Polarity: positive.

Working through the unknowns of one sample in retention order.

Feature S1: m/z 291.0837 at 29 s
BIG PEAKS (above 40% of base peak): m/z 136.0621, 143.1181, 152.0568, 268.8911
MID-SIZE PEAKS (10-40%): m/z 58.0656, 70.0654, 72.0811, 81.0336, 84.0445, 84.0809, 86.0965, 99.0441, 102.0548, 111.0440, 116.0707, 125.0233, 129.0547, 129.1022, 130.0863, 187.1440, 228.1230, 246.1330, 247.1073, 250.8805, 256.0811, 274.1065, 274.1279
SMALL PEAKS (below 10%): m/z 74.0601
Small ions: 143.1181 C7H15N2O+, 136.0621 C5H6N5+, 130.0863 C6H12NO2+, 129.1022 C6H13N2O+, 129.0547 C6H9O3+, 125.0233 C6H5O3+, 116.0707 C5H10NO2+, 111.0440 C6H7O2+, 102.0548 C4H8NO2+, 99.0441 C5H7O2+, 86.0965 C5H12N+, 84.0809 C5H10N+, 84.0445 C4H6NO+, 81.0336 C5H5O+, 74.0601 C3H8NO+, 72.0811 C4H10N+, 70.0654 C4H8N+, 58.0656 C3H8N+. Commonly read as 136.0621 (protonated adenine), 86.0965 (leucine or isoleucine immonium), 84.0809 (lysine or pipecolate immonium), though other structures fit.

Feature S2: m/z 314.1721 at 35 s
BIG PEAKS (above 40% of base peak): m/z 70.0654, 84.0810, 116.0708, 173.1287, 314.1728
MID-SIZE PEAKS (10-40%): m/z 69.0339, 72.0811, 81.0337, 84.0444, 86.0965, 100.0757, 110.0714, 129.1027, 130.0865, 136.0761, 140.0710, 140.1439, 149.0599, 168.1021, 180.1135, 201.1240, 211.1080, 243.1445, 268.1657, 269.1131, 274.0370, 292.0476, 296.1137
Losses from the precursor: CH2O2 to 268.1657. Candidate ion formulas, none certain: C14H24N3O5+ 0.80. Top candidate: [M+H]+ of C14H23N3O5. Assuming C14H24N3O5+: peaks explained: 269.1131 C12H17N2O5+, 268.1657 C13H22N3O3+, 211.1080 C10H15N2O3+, 201.1240 C9H17N2O3+, 180.1135 C9H14N3O+, 173.1287 C8H17N2O2+, 168.1021 C9H14NO2+, 149.0599 C9H9O2+, 140.1439 C9H18N+, 140.0710 C7H10NO2+, 136.0761 C8H10NO+, 130.0865 C6H12NO2+, 129.1027 C6H13N2O+, 116.0708 C5H10NO2+, 110.0714 C5H8N3+, 100.0757 C5H10NO+, 86.0965 C5H12N+, 84.0810 C5H10N+, 84.0444 C4H6NO+, 81.0337 C5H5O+, 72.0811 C4H10N+, 70.0654 C4H8N+, 69.0339 C4H5O+.

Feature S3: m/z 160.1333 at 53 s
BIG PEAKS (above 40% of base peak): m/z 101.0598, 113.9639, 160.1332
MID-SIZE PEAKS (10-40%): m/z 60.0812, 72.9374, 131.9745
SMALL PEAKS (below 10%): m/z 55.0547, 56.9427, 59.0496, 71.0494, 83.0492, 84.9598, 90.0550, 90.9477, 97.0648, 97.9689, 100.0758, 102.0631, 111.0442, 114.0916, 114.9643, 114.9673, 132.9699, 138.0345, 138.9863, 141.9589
Best ion formula, uncertain: C8H18NO2+.
